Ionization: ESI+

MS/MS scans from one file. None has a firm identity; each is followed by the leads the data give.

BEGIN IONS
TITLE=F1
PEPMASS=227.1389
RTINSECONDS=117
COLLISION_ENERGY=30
86.061 100 C4H8NO+ (loss of C7H11NO2)
114.092 36 C6H12NO+ (loss of C5H7NO2)
69.071 11 C5H9+ (loss of C6H10N2O3)
86.097 7 C5H12N+ (loss of C6H7NO3)
END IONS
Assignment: Likely formula C11H18N2O3 ([M+H]+, ion C11H19N2O3+).

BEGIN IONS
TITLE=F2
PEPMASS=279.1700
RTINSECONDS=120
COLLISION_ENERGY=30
120.081 100 C8H10N+ (loss of C7H13NO3)
279.169 8 C15H23N2O3+ (precursor)
86.097 5 C5H12N+ (loss of C10H11NO3)
END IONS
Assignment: [M+H]+ of C15H22N2O3; a weak lead is H-Phe-Leu-OH, CC(C)CC(NC(=O)C(N)Cc1ccccc1)C(=O)O or something close to it.

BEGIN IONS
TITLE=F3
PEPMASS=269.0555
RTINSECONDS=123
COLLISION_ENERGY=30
269.055 100 C14H9N2O4+ (precursor)
251.045 82
179.060 19 C12H7N2+ (loss of C2H2O4)
223.050 8 C13H7N2O2+ (loss of CH2O2)
211.050 4 C12H7N2O2+ (loss of C2H2O2)
194.048 4
END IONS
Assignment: Tentatively Phenazine-1,6-dicarboxylic acid, O=C(O)c1cccc2nc3c(C(=O)O)cccc3nc12 (C14H8N2O4, [M+H]+).
Chance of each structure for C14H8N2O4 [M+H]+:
Phenazine-1,6-dicarboxylic acid, O=C(O)c1cccc2nc3c(C(=O)O)cccc3nc12: 69%
other: 31%

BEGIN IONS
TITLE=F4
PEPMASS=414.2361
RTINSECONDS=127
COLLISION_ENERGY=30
414.239 100 C21H33N3NaO4+ (precursor)
301.154 38 C17H21N2O3+ (loss of C4H12NNaO)
188.070 9
142.064 8 C8H9NNa+
154.085 6 C6H13NNaO2+
END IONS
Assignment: [M+Na]+ of C21H33N3O4; a weak lead is Phe-Leu-Ile, CCC(C)C(NC(=O)C(CC(C)C)NC(=O)C(N)Cc1ccccc1)C(=O)O or something close to it.

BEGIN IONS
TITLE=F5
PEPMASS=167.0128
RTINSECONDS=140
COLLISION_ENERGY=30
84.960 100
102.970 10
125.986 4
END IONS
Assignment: Reads as inorganic or metal-containing ion.

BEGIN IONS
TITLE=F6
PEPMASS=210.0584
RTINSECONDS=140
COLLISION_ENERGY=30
210.058 100 C10H12NO2S+ (precursor)
73.011 21 C3H5S+ (loss of C7H7NO2)
91.022 17 C3H7OS+ (loss of C7H5NO)
120.044 16 C7H6NO+ (loss of C3H6OS)
57.034 11 C3H5O+ (loss of C7H7NOS)
END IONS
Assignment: [M+H]+ of C10H11NO2S; a weak lead is Aerugine, OCC1CSC(c2ccccc2O)=N1 or something close to it.
Chance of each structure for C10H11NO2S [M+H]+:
Aerugine, OCC1CSC(c2ccccc2O)=N1: 45%
other: 55%

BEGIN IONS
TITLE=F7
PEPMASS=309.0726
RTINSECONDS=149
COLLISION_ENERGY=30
309.072 100 C14H17N2O2S2+ (precursor)
172.043 88 C7H10NO2S+ (loss of C7H7NS)
174.037 72 C10H8NS+ (loss of C4H9NO2S)
128.053 57 C6H10NS+ (loss of C8H7NO2S)
146.027 23 C5H8NO2S+ (loss of C9H9NS)
70.996 11 C3H3S+
100.022 8 C4H6NS+
70.066 7 C4H8N+
94.066 6 C6H8N+
82.066 6 C5H8N+
144.048 5 C6H10NOS+ (loss of C8H7NOS)
95.073 5
164.053 4 C9H10NS+ (loss of C5H7NO2S)
104.050 4 C7H6N+
206.030 4 C7H12NO2S2+ (loss of C7H5N)
END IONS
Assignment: Tentatively CN1C(C(=O)O)CSC1C1CSC(c2ccccc2)=N1 (C14H16N2O2S2, [M+H]+).
Chance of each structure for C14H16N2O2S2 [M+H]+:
CN1C(C(=O)O)CSC1C1CSC(c2ccccc2)=N1: 60%
other: 40%

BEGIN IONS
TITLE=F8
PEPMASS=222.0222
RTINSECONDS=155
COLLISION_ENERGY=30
222.022 100 C10H8NO3S+ (precursor)
176.017 10 C9H6NOS+ (loss of CH2O2)
204.011 1 C10H6NO2S+ (loss of H2O)
132.044 1 C8H6NO+ (loss of C2H2O2S)
END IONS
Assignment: Likely formula C10H7NO3S ([M+H]+, ion C10H8NO3S+).
Chance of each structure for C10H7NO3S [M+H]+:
Aeruginoic acid, O=C(O)c1csc(-c2ccccc2O)n1: 12%
2-hydroxy-4-(1,3-thiazol-2-yl)benzoic acid, O=C(O)c1ccc(-c2nccs2)cc1O: 4%
2-(3-hydroxyphenyl)-1,3-thiazole-4-carboxylic acid, O=C(O)c1csc(-c2cccc(O)c2)n1: 3%
2-(4-hydroxyphenyl)-1,3-thiazole-4-carboxylic acid, O=C(O)c1csc(-c2ccc(O)cc2)n1: 3%
other: 78%
